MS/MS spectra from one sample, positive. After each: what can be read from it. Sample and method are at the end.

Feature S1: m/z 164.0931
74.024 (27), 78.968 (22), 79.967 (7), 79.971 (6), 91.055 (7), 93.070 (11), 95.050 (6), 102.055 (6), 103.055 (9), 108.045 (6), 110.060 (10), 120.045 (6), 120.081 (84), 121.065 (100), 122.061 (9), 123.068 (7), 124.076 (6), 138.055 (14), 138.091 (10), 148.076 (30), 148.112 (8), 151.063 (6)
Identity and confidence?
By mass alone: 124.076 C7H10NO+, 122.061 C7H8NO+, 121.065 C8H9O+, 120.081 C8H10N+, 110.060 C6H8NO+, 108.045 C6H6NO+, 103.055 C8H7+, 102.055 C4H8NO2+, 95.050 C6H7O+, 93.070 C7H9+, 91.055 C7H7+. Possible markers: 120.081 (phenylalanine immonium). RT = 3.0 min

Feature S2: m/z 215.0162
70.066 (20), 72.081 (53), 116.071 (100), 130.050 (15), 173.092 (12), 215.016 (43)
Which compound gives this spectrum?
Unassigned. RT = 3.0 min

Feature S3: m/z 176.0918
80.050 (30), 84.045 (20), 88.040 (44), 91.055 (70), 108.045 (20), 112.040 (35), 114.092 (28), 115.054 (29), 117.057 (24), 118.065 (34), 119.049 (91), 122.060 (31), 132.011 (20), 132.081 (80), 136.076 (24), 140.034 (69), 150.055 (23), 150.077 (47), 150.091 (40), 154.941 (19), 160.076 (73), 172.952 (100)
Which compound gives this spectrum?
C7H14NO4+; most likely C7H13NO4 as [M+H]+. No structure assigned. Much of the strong signal is not assigned to this ion. RT = 3.0 min

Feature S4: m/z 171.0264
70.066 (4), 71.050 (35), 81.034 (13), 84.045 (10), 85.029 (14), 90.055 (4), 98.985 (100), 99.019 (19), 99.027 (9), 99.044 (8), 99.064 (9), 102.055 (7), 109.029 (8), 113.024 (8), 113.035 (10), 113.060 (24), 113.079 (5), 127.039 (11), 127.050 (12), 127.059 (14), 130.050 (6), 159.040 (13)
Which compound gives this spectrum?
Best ion formula, uncertain: C5H8NaO5+. Another ion of the same compound would help confirm this. (p = 0.87). RT = 3.0 min.
Peak assignments: 113.024 = C5H5O3+ loss of H3NaO2; 85.029 = C4H5O2+ loss of CH3NaO3

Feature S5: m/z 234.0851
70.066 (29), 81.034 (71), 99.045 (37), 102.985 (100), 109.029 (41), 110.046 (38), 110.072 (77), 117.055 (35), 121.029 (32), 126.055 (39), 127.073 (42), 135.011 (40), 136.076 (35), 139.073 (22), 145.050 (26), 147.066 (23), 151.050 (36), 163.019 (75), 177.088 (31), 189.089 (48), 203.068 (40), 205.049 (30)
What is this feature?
C9H13N3NaO3+; most likely C9H13N3O3 as [M+Na]+. No structure assigned. Another ion of the same compound would help confirm this. (p = 0.81). RT = 3.0 min.
Peak assignments: 203.068 = C8H10N3NaO2+•; 151.050 = C7H7N2O2+ loss of C2H6NNaO; 145.050 = C7H8NNaO+•; 139.073 = C6H12NaO2+ loss of C3HN3O; 136.076 = C8H10NO+ loss of CH3N2NaO2; 126.055 = C6H8NO2+; 121.029 = C7H5O2+; 117.055 = C5H9O3+; 110.072 = C5H8N3+; 109.029 = C6H5O2+; 99.045 = C5H7O2+; 81.034 = C5H5O+; 70.066 = C4H8N+

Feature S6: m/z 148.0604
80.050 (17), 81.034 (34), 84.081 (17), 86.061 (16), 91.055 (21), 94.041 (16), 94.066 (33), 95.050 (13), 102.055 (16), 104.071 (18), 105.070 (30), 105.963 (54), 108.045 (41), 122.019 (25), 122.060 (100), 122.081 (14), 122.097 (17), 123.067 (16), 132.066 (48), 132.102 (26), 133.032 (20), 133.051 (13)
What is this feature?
C5H10NO4+; most likely C5H9NO4 as [M+H]+. No structure assigned. Much of the strong signal is not assigned to this ion. RT = 2.9 min

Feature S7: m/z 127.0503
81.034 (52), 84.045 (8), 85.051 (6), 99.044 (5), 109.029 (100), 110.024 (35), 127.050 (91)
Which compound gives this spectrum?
C5H7N2O2+; most likely C5H6N2O2 as [M+H]+. No structure assigned. RT = 2.9 min

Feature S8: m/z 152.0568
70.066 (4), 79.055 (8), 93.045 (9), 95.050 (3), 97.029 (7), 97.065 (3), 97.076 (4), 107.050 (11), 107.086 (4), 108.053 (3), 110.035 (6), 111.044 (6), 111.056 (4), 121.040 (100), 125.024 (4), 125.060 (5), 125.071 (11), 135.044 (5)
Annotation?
Best ion formula, uncertain: C5H6N5O+. Much of the strong signal is not assigned to this ion. RT = 3.1 min

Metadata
Acquired on: Q Exactive
Extract: methanol
Run type: medium control
Dataset: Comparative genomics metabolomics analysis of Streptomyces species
